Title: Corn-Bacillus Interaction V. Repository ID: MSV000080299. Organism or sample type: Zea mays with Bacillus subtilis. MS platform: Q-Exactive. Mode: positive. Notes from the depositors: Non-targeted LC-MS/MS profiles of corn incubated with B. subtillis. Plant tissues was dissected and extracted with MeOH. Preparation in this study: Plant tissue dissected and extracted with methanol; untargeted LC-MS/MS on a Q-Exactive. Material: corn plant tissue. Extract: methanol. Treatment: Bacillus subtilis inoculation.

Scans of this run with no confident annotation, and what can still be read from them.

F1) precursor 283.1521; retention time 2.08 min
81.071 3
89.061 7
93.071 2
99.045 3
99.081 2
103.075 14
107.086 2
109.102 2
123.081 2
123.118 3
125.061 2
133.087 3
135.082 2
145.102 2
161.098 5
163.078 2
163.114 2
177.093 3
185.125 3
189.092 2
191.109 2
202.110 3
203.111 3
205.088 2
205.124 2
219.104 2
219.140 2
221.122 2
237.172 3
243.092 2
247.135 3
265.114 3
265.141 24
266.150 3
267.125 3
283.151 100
Tentative composition C13H24NaO5+. This spectrum alone may not be enough to confirm it. Confidence 0.56.
Peak formulas, by exact mass: 81.071 C6H9+; 89.061 C4H9O2+; 93.071 C7H9+; 99.045 C5H7O2+; 99.081 C6H11O+; 103.075 C5H11O2+; 107.086 C8H11+; 109.102 C8H13+; 123.081 C8H11O+; 123.118 C9H15+; 125.061 C7H9O2+; 265.141 C13H22NaO4+; 283.151 C13H24NaO5+ precursor

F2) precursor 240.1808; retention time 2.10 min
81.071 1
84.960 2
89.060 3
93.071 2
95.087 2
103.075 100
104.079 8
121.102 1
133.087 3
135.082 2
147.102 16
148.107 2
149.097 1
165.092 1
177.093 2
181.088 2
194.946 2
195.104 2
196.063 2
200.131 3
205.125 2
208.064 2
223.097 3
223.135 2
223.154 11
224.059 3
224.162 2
[M+NH4]+ of C10H22O5, probably Tetraglyme, COCCOCCOCCOCCOC. Likely class: Organooxygen compounds. Confidence 0.87.
Structure candidates for C10H22O5 [M+NH4]+, most likely first: Tetraglyme, COCCOCCOCCOCCOC (0.87); something else (0.13)
Peak formulas, by exact mass: 103.075 C5H11O2+; 147.102 C7H15O3+; 223.154 C10H23O5+

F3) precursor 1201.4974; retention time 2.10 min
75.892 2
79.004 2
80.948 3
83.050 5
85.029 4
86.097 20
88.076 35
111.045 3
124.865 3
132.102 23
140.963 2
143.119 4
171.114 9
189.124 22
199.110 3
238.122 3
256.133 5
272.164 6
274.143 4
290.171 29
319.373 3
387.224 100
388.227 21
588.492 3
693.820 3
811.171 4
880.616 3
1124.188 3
Low-mass fragments fit 132.102 C6H14NO2+, 88.076 C4H10NO+, 83.050 C5H7O+.

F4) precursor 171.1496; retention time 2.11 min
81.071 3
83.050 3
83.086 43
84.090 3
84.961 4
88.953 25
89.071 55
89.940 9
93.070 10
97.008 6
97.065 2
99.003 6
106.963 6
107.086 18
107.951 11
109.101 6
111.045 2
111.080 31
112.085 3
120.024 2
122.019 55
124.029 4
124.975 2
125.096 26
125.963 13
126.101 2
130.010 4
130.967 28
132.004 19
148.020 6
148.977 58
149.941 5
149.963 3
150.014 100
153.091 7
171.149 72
Tentative composition C9H19N2O+. This spectrum alone may not be enough to confirm it. Some main peaks are unassigned, so the spectrum may be mixed.

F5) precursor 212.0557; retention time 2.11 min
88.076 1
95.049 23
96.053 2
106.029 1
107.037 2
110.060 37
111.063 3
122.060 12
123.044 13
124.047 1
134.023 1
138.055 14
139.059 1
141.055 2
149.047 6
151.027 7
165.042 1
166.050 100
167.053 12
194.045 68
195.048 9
[M+H]+ of C9H9NO5, probably DIMBOA, COc1ccc2c(c1)OC(O)C(=O)N2O. Likely class: Benzoxazines. Confidence 0.79.
Structure candidates for C9H9NO5 [M+H]+, most likely first: DIMBOA, COc1ccc2c(c1)OC(O)C(=O)N2O (0.79); something else (0.21)
Peak formulas, by exact mass: 95.049 C6H7O+; 110.060 C6H8NO+; 122.060 C7H8NO+; 123.044 C7H7O2+; 138.055 C7H8NO2+; 166.050 C8H8NO3+; 194.045 C9H8NO4+

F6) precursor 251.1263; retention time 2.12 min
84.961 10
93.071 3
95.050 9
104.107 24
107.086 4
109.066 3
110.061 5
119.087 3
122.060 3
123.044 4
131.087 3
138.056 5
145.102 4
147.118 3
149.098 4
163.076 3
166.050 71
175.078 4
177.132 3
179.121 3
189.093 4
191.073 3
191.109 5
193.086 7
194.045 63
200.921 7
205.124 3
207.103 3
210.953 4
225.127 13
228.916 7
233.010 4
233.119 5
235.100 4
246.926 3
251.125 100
Low-mass fragments fit 123.044 C7H7O2+, 104.107 C5H14NO+, 95.050 C6H7O+. Possible markers: 104.107 (choline).

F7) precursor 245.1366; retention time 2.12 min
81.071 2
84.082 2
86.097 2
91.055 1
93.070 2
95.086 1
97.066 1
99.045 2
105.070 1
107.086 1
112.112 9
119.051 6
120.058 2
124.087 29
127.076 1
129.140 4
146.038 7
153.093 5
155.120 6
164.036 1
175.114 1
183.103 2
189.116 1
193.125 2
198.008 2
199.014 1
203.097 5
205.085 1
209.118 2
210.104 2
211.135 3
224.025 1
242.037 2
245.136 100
Tentative composition C10H22NaO5+. A better scan would help confirm this.

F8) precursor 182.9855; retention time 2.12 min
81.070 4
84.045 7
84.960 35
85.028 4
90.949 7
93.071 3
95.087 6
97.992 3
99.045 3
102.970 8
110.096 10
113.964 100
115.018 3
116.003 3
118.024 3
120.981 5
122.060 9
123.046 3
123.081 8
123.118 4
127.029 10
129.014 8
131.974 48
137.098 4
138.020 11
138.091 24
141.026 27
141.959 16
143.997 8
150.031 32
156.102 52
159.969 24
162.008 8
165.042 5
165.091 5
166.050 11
Reads as inorganic or metal-containing ion. Confidence 0.80.
